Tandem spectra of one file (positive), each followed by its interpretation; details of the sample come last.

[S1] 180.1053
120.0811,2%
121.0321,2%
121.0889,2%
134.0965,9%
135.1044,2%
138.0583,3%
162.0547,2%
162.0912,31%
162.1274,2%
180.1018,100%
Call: Mass differences fit C3H6 to 138.0583. RT 40 s.

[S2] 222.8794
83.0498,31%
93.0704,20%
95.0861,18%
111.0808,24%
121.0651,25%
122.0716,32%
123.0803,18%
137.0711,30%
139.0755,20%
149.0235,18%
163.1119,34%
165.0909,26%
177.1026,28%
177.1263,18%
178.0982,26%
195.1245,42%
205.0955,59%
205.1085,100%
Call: Unassigned. RT 41 s.

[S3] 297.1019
81.0453,5% "C4H5N2+"
122.0715,100% "C6H8N3+ (C6H9NO3S lost)"
269.1066,7% "C11H17N4O2S+ (CO lost)"
297.1018,68% "C12H17N4O3S+ (precursor)"
Call: Best ion formula, uncertain: C12H17N4O3S+. RT 42 s.

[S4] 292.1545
96.0813,2% "C6H10N+ (C10H12O4 lost)"
99.0443,2% "C5H7O2+ (C11H15NO2 lost)"
126.0552,6% "C6H8NO2+ (C10H14O2 lost)"
141.0549,2% "C7H9O3+ (C9H13NO lost)"
152.0702,2% "C8H10NO2+ (C8H12O2 lost)"
168.0653,4% "C8H10NO3+ (C8H12O lost)"
196.0607,2% "C9H10NO4+ (C7H12 lost)"
214.0704,2%
218.0833,2%
228.1024,4% "C14H14NO2+ (C2H8O2 lost)"
228.1367,2%
239.0902,3%
246.1117,4% "C14H16NO3+ (C2H6O lost)"
246.1490,3% "C15H20NO2+ (CH2O2 lost)"
256.0783,2%
274.1076,7%
274.1435,10% "C16H20NO3+ (H2O lost)"
292.1546,100% "C16H22NO4+ (precursor)"
Call: C16H22NO4+; most likely C16H21NO4 as [M+H]+. No structure assigned. RT 47 s.

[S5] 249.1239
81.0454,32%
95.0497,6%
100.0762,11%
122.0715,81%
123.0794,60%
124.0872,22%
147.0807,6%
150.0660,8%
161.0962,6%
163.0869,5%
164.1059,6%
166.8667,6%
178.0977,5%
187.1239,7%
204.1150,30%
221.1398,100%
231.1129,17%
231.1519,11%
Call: Mass differences fit H2O to 231.1129. Low-mass fragments fit 124.0872 C6H10N3+, 100.0762 C5H10NO+, 95.0497 C6H7O+. RT 47 s.

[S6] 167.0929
81.0453,22% "C4H5N2+ (C3H6N2O lost)"
83.0498,5%
84.9603,98%
102.9707,18%
107.0859,4%
120.9810,7%
121.1014,8%
122.0715,39% "C6H8N3+ (CH3NO lost)"
125.9864,4%
139.0979,60% "C6H11N4+ (CO lost)"
143.9969,6%
149.0960,4%
167.0929,100% "C7H11N4O+ (precursor)"
Call: Best ion formula, uncertain: C7H11N4O+. This spectrum alone may not be enough to confirm it. RT 48 s.
Chance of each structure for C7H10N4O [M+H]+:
4-amino-5-formamidomethyl-2-methylpyrimidine, Cc1ncc(CNC=O)c(N)n1, p=0.34
none of these, p=0.66

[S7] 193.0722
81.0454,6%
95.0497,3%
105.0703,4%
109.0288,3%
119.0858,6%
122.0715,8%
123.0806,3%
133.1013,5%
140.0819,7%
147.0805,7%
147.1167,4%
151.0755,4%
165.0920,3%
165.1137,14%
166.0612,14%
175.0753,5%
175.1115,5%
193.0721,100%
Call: Best ion formula, uncertain: C8H9N4O2+. This spectrum alone may not be enough to confirm it. RT 53 s.

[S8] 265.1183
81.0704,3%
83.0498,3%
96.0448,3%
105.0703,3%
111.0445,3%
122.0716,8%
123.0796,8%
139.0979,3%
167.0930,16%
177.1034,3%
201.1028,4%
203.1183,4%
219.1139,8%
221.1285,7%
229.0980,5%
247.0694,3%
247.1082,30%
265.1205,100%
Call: Mass differences fit H2O to 247.1082, 2 H2O to 229.0980, CO2 to 221.1285, CH2O2 to 219.1139. Low-mass fragments fit 139.0979 C6H11N4+, 122.0716 C6H8N3+, 111.0445 C6H7O2+, 105.0703 C8H9+, 96.0448 C5H6NO+, 81.0704 C6H9+. RT 100 s.

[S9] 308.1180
81.0454,6% "C4H5N2+"
100.1126,2% "C6H14N+"
122.0716,49% "C6H8N3+ (C7H10N2O2S lost)"
123.0794,13%
139.0979,4% "C6H11N4+ (C7H7NO2S lost)"
159.0587,15% "C6H11N2OS+ (C7H7N3O lost)"
167.0931,2% "C7H11N4O+ (C6H7NOS lost)"
187.0535,3% "C7H11N2O2S+ (C6H7N3 lost)"
263.0961,7% "C12H15N4OS+ (CH3NO lost)"
290.1026,3%
291.1330,4%
308.1167,100% "C13H18N5O2S+ (precursor)"
Call: Best ion formula, uncertain: C13H18N5O2S+. A better scan would help confirm this. RT 111 s.

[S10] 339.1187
164.0703,11% "C9H10NO2+ (C6H9NO5 lost)"
203.0824,20% "C11H11N2O2+ (C4H8O5 lost)"
221.0927,22% "C11H13N2O3+ (C4H6O4 lost)"
229.0997,12%
231.0781,15%
233.0935,18%
257.0934,32%
259.0718,35% "C13H11N2O4+ (C2H8O3 lost)"
275.1017,30%
276.0858,12%
277.0820,30% "C13H13N2O5+ (C2H6O2 lost)"
293.1118,23%
303.0974,72% "C15H15N2O5+ (2 H2O lost)"
304.0817,12% "C15H14NO6+ (H2O + NH3 lost)"
321.1075,83% "C15H17N2O6+ (H2O lost)"
321.1442,37%
322.0924,13% "C15H16NO7+ (NH3 lost)"
339.1172,100% "C15H19N2O7+ (precursor)"
Call: C15H19N2O7+; most likely C15H18N2O7 as [M+H]+. No structure assigned. RT 119 s.

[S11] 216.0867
83.0497,6% "C5H7O+ (C4H7NO4 lost)"
97.0653,5% "C6H9O+ (C3H5NO4 lost)"
98.0605,6% "C5H8NO+ (C4H6O4 lost)"
99.0445,6% "C5H7O2+ (C4H7NO3 lost)"
112.0760,8% "C6H10NO+ (C3H4O4 lost)"
124.0759,21% "C7H10NO+ (C2H4O4 lost)"
128.0707,5% "C6H10NO2+ (C3H4O3 lost)"
140.0706,30% "C7H10NO2+ (C2H4O3 lost)"
152.0704,25% "C8H10NO2+ (CH2O2 + H2O lost)"
170.0811,70% "C8H12NO3+ (CH2O2 lost)"
170.1539,17%
198.0761,100% "C9H12NO4+ (H2O lost)"
198.1117,5%
198.1479,4%
216.0867,92% "C9H14NO5+ (precursor)"
Call: Tentatively Succinyl-L-proline, O=C(O)CCC(=O)N1CCCC1C(=O)O (C9H13NO5, [M+H]+). RT 128 s.
Chance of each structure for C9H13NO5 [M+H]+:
Succinyl-L-proline, O=C(O)CCC(=O)N1CCCC1C(=O)O, p=0.53
none of these, p=0.47

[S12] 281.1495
99.0445,2% "C5H7O2+ (C9H14N2O2 lost)"
124.0759,2% "C7H10NO+ (C7H11NO3 lost)"
147.0917,30% "C9H11N2+ (C5H10O4 lost)"
165.1025,1% "C9H13N2O+ (C5H8O3 lost)"
166.1100,1%
190.0826,1%
231.0766,2%
235.1072,2% "C12H15N2O3+ (C2H6O lost)"
237.1237,2% "C12H17N2O3+ (C2H4O lost)"
248.0914,1%
249.0952,19%
263.1028,5%
263.1342,5%
281.1492,100% "C14H21N2O4+ (precursor)"
Call: C14H21N2O4+; most likely C14H20N2O4 as [M+H]+. No structure assigned. RT 181 s.
Chance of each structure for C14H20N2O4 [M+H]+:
Cc1cc2ncn(CC(O)C(O)C(O)CO)c2cc1C (in silico), p=0.19
none of these, p=0.81

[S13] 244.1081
173.0906,5%
173.1075,6% "C11H13N2+ (C2HNO2 lost)"
200.1182,100% "C12H14N3+ (CO2 lost)"
217.0800,5%
Call: C13H14N3O2+; most likely C13H13N3O2 as [M+H]+. No structure assigned. RT 198 s.

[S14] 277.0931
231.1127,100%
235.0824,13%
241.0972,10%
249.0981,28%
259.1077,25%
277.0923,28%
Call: Mass differences fit CO to 249.0981, C2H2O to 235.0824. RT 219 s.

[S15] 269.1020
83.0497,42% "C5H7O+ (C8H10O5 lost)"
106.0291,23%
109.0651,26% "C7H9O+ (C6H8O5 lost)"
135.0805,26%
138.0549,33%
149.0961,24%
161.0961,22% "C11H13O+ (C2H4O5 lost)"
163.0753,31% "C10H11O2+ (C3H6O4 lost)"
177.0547,23% "C10H9O3+ (C3H8O3 lost)"
177.0909,52% "C11H13O2+ (C2H4O4 lost)"
191.0701,100% "C11H11O3+ (C2H6O3 lost)"
205.0846,72%
207.1014,60% "C12H15O3+ (CH2O3 lost)"
223.0962,68% "C12H15O4+ (CH2O2 lost)"
233.0806,70% "C13H13O4+ (2 H2O lost)"
251.0905,21%
252.0847,89%
269.1014,28% "C13H17O6+ (precursor)"
Call: C13H17O6+; most likely C13H16O6 as [M+H]+. No structure assigned. RT 221 s.
Chance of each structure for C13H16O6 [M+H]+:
CC1C(=O)OC(=O)CC1CC1(C)CC(=O)OC(=O)C1, p=0.06
Botryolide C, CC1CC2OC2C=CC2(CC(=O)O1)CC(O)C(=O)O2, p=0.06
none of these, p=0.88

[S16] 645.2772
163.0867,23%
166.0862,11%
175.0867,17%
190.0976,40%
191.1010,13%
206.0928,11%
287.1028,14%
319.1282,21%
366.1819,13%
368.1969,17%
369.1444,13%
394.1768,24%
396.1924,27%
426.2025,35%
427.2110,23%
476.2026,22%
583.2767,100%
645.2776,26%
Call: Candidate ion formulas, none certain: C31H41N4O11+ 0.48. RT 225 s.

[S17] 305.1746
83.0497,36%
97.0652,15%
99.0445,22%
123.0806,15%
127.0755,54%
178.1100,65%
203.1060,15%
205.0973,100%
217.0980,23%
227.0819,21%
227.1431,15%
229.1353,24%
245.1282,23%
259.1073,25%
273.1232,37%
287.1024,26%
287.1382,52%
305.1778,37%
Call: Best ion formula, uncertain: C18H25O4+. A better scan would help confirm this. RT 233 s.

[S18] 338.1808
87.0447,5% "C4H7O2+"
89.0603,75% "C4H9O2+"
127.0392,44% "C6H7O3+"
133.0861,100%
135.0917,5%
163.0867,4%
171.0653,6% "C8H11O4+ (C6H17NO4 lost)"
175.0866,6%
177.1124,5% "C8H17O4+ (C6H11NO4 lost)"
221.1388,7% "C10H21O5+ (C4H7NO3 lost)"
231.1133,5%
249.1236,8%
267.1341,15%
306.1160,7%
Call: Best ion formula, uncertain: C14H28NO8+. RT 244 s.

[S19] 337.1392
95.0496,14% "C6H7O+"
122.0715,19%
164.0705,12% "C9H10NO2+ (C7H11NO4 lost)"
217.0622,11%
231.1126,18% "C13H15N2O2+ (C3H6O4 lost)"
245.0919,13% "C13H13N2O3+ (C3H8O3 lost)"
245.1279,23% "C14H17N2O2+ (C2H4O4 lost)"
247.1072,64% "C13H15N2O3+ (C3H6O3 lost)"
259.1084,45% "C14H15N2O3+ (C2H6O3 lost)"
273.1223,35%
277.1174,13%
283.1071,14% "C16H15N2O3+ (3 H2O lost)"
301.1176,100% "C16H17N2O4+ (2 H2O lost)"
305.1134,41% "C15H17N2O5+ (CH4O lost)"
307.1764,40%
319.0937,12%
319.1292,99% "C16H19N2O5+ (H2O lost)"
337.1364,41% "C16H21N2O6+ (precursor)"
Call: Best ion formula, uncertain: C16H21N2O6+. RT 248 s.

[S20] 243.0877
83.0496,2% "C5H7O+ (C7H4N4O lost)"
99.0444,1% "C5H7O2+ (C7H4N4 lost)"
119.0857,1% "C9H11+ (C3N4O2 lost)"
133.1011,1%
137.0960,1%
139.0753,1%
161.0960,2%
165.0909,1%
172.0868,17% "C10H10N3+ (C2HNO2 lost)"
179.1066,3%
197.1170,2%
198.0659,3% "C11H8N3O+ (CH3NO lost)"
200.0817,4% "C11H10N3O+ (HNCO lost)"
207.1013,2%
216.0766,16% "C11H10N3O2+ (HCN lost)"
218.0924,1%
225.1117,2%
243.0874,100% "C12H11N4O2+ (precursor)"
Call: [M+H]+ of C12H10N4O2; probably lumichrome, Cc1cc2nc3[nH]c(=O)[nH]c(=O)c3nc2cc1C or a near isomer. RT 256 s.

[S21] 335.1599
83.0498,11% "C5H7O+"
95.0496,9% "C6H7O+"
109.0651,8% "C7H9O+"
123.0806,9%
124.0759,13% "C7H10NO+"
152.0706,11% "C8H10NO2+ (C9H13NO3 lost)"
164.0704,12% "C9H10NO2+ (C8H13NO3 lost)"
166.0863,10% "C9H12NO2+ (C8H11NO3 lost)"
174.0914,26% "C11H12NO+ (C6H11NO4 lost)"
229.1342,50% "C14H17N2O+ (C3H6O4 lost)"
257.1292,28% "C15H17N2O2+ (C2H6O3 lost)"
271.1424,9%
282.1125,15% "C17H16NO3+ (2 H2O + NH3 lost)"
289.1179,11% "C15H17N2O4+ (C2H6O lost)"
299.1377,27%
317.1136,38%
317.1501,100% "C17H21N2O4+ (H2O lost)"
335.1595,67% "C17H23N2O5+ (precursor)"
Call: C17H23N2O5+; most likely C17H22N2O5 as [M+H]+. No structure assigned. RT 263 s.

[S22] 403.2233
80.0501,5% "C5H6N+"
112.0760,5% "C6H10NO+"
121.1014,4%
122.0602,50% "C7H8NO+"
123.0442,23% "C7H7O2+"
140.0706,100% "C7H10NO2+"
151.0754,8% "C9H11O2+"
178.0862,17% "C10H12NO2+"
183.0765,16% "C8H11N2O3+"
207.1379,20% "C13H19O2+ (C9H12N2O3 lost)"
239.1027,15% "C11H15N2O4+ (C11H16O lost)"
268.1694,21% "C18H22NO+ (C4H9NO4 lost)"
269.1773,26% "C18H23NO+•"
312.1831,6%
324.1961,5% "C21H26NO2+ (CH5NO3 lost)"
325.1797,18% "C21H25O3+ (CH6N2O2 lost)"
342.2063,22% "C21H28NO3+ (CH3NO2 lost)"
403.2236,20% "C22H31N2O5+ (precursor)"
Call: Best ion formula, uncertain: C22H31N2O5+. RT 271 s.

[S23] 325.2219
75.0448,91% "C3H7O2+"
89.0603,18% "C4H9O2+"
91.0395,11% "C3H7O3+"
97.0653,9% "C6H9O+"
99.0809,7% "C6H11O+"
103.0758,10% "C5H11O2+"
113.0601,5% "C6H9O2+"
115.0757,24% "C6H11O2+"
117.0913,17% "C6H13O2+"
133.0861,100%
147.1018,5% "C7H15O3+ (C8H18O4 lost)"
173.1175,8% "C9H17O3+ (C6H16O4 lost)"
191.1279,16% "C9H19O4+ (C6H14O3 lost)"
251.1324,13%
275.1333,8%
293.1435,45%
307.1235,5%
Call: C15H33O7+; most likely C15H32O7 as [M+H]+. No structure assigned. RT 273 s.

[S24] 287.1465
97.0652,1% "C6H9O+ (C6H15NaO5 lost)"
123.0805,1%
125.0963,1% "C8H13O+ (C4H11NaO5 lost)"
202.0975,15%
215.1254,26% "C9H20NaO4+ (C3H4O2 lost)"
251.1276,1%
287.1461,100% "C12H24NaO6+ (precursor)"
Call: Best ion formula, uncertain: C12H24NaO6+. RT 285 s.

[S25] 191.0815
91.0547,1% "C7H7+ (C3H4N2O2 lost)"
105.0702,1% "C8H9+ (C2H2N2O2 lost)"
107.0858,1% "C8H11+ (C2N2O2 lost)"
116.0496,1% "C8H6N+ (C2H5NO2 lost)"
118.0653,3% "C8H8N+ (C2H3NO2 lost)"
119.0858,1% "C9H11+ (CN2O2 lost)"
131.0856,1%
135.0805,1%
145.0759,4% "C9H9N2+ (CH2O2 lost)"
145.1009,1%
149.0971,1%
163.1115,1%
168.0556,1%
173.0436,3%
173.0712,10% "C10H9N2O+ (H2O lost)"
173.0960,1%
191.0812,100% "C10H11N2O2+ (precursor)"
Call: C10H11N2O2+; most likely C10H10N2O2 as [M+H]+. No structure assigned. RT 286 s.

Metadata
Species named by the depositors: Bacillariophyta
Acquired on: Q Exactive
Preparation in this study: Culture extracts concentrated by PPL solid-phase extraction; analysed on a Q Exactive LC-MS.
Extract: PPL solid-phase extraction
Data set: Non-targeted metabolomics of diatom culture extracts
